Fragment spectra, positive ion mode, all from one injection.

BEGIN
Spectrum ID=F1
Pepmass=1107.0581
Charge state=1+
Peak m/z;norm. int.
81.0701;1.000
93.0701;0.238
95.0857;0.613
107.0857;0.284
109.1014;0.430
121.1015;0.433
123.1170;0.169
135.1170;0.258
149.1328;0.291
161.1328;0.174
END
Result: Small ions: 161.1328 C12H17+, 149.1328 C11H17+, 135.1170 C10H15+, 123.1170 C9H15+, 109.1014 C8H13+, 107.0857 C8H11+, 95.0857 C7H11+, 93.0701 C7H9+, 81.0701 C6H9+. No formula scored well. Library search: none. Retention 12.3 min. Energy setting: 30.

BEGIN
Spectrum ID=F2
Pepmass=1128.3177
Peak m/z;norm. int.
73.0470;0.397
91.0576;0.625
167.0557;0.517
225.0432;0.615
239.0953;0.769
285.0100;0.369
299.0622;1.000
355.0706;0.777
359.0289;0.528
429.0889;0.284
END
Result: Reads as siloxane background ion. Retention 12.1 min. Energy setting: 30.

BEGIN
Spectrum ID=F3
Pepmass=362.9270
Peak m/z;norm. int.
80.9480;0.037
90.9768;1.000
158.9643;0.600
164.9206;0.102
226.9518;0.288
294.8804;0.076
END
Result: Reads as salt cluster ion (C5H5O10Na6+). Retention 12.8 min. Energy setting: 30.

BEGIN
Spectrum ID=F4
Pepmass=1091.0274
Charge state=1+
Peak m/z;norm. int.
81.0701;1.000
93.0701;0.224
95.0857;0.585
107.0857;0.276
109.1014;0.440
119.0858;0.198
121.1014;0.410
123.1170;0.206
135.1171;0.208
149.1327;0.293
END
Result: Small ions: 149.1327 C11H17+, 135.1171 C10H15+, 123.1170 C9H15+, 119.0858 C9H11+, 109.1014 C8H13+, 107.0857 C8H11+, 95.0857 C7H11+, 93.0701 C7H9+, 81.0701 C6H9+. No formula scored well. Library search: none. Retention 12.2 min. Energy setting: 30.

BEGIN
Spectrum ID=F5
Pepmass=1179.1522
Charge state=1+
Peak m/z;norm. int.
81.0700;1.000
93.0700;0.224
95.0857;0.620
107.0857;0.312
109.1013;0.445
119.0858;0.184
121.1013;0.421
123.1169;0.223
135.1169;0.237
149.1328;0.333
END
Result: Small ions: 149.1328 C11H17+, 135.1169 C10H15+, 123.1169 C9H15+, 119.0858 C9H11+, 109.1013 C8H13+, 107.0857 C8H11+, 95.0857 C7H11+, 93.0700 C7H9+, 81.0700 C6H9+. No formula scored well. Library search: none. Retention 12.5 min. Energy setting: 30.

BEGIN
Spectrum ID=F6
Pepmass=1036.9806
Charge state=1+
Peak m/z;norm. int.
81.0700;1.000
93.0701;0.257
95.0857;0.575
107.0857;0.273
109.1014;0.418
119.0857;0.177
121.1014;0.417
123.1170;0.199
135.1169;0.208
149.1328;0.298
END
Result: Small ions: 149.1328 C11H17+, 135.1169 C10H15+, 123.1170 C9H15+, 119.0857 C9H11+, 109.1014 C8H13+, 107.0857 C8H11+, 95.0857 C7H11+, 93.0701 C7H9+, 81.0700 C6H9+. No formula scored well. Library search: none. Retention 12.2 min. Energy setting: 30.

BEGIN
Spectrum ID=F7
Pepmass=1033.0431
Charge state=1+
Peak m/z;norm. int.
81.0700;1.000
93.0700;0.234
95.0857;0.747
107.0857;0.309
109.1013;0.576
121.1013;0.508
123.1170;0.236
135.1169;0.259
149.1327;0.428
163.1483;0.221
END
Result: Small ions: 163.1483 C12H19+, 149.1327 C11H17+, 135.1169 C10H15+, 123.1170 C9H15+, 109.1013 C8H13+, 107.0857 C8H11+, 95.0857 C7H11+, 93.0700 C7H9+, 81.0700 C6H9+. No formula scored well. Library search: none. Retention 12.4 min. Energy setting: 30.

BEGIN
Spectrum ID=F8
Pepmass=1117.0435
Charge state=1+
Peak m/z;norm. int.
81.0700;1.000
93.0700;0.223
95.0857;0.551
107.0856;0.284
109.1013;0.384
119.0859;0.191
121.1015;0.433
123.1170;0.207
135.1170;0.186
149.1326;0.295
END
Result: Small ions: 149.1326 C11H17+, 135.1170 C10H15+, 123.1170 C9H15+, 119.0859 C9H11+, 109.1013 C8H13+, 107.0856 C8H11+, 95.0857 C7H11+, 93.0700 C7H9+, 81.0700 C6H9+. No formula scored well. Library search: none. Retention 12.2 min. Energy setting: 30.

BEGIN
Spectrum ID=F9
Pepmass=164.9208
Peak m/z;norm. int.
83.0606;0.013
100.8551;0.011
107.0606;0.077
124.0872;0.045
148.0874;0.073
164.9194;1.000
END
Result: No formula scored well. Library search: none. Retention 12.8 min. Energy setting: 30.

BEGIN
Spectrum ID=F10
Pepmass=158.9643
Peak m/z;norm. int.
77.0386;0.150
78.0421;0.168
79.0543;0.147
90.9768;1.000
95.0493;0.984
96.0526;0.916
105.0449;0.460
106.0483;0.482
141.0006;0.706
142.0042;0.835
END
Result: No formula scored well. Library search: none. The spectrum may be mixed. Retention 12.8 min. Energy setting: 30.

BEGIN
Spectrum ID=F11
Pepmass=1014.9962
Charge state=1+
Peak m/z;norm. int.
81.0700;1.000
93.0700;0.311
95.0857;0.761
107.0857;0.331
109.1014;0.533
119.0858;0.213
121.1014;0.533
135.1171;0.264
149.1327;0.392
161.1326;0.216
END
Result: Small ions: 161.1326 C12H17+, 149.1327 C11H17+, 135.1171 C10H15+, 119.0858 C9H11+, 109.1014 C8H13+, 107.0857 C8H11+, 95.0857 C7H11+, 93.0700 C7H9+, 81.0700 C6H9+. No formula scored well. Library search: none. Retention 12.3 min. Energy setting: 30.

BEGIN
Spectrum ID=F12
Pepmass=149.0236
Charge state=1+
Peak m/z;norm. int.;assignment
81.1887;0.015;
121.0288;0.247;C7H5O2+ loss of CO
121.0384;0.033;
130.5827;0.016;
149.0236;1.000;C8H5O3+ (precursor)
END
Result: Ion formula C8H5O3+; adduct and structure open. Retention 13.0 min. Energy setting: 30.

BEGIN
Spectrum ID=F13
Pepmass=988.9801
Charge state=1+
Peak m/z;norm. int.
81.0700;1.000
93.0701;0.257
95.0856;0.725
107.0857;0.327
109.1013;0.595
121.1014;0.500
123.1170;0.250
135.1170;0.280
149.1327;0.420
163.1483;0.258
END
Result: Small ions: 163.1483 C12H19+, 149.1327 C11H17+, 135.1170 C10H15+, 123.1170 C9H15+, 109.1013 C8H13+, 107.0857 C8H11+, 95.0856 C7H11+, 93.0701 C7H9+, 81.0700 C6H9+. No formula scored well. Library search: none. Retention 12.3 min. Energy setting: 30.

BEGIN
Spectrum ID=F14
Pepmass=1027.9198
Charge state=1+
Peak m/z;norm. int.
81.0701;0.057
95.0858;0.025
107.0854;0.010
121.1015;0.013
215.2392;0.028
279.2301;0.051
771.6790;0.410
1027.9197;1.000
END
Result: Small ions: 95.0858 C7H11+, 81.0701 C6H9+. No formula scored well. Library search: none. Retention 12.1 min. Energy setting: 30.

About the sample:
Sample origin: Arabidopsis thaliana
MS platform: Thermo Q Exactive HF hybrid Orbitrap
Material: plant tissue
Method: lipidomics, CSH C18, positive mode
Data set: Arabidopsis Nit1 knockout metabolomics
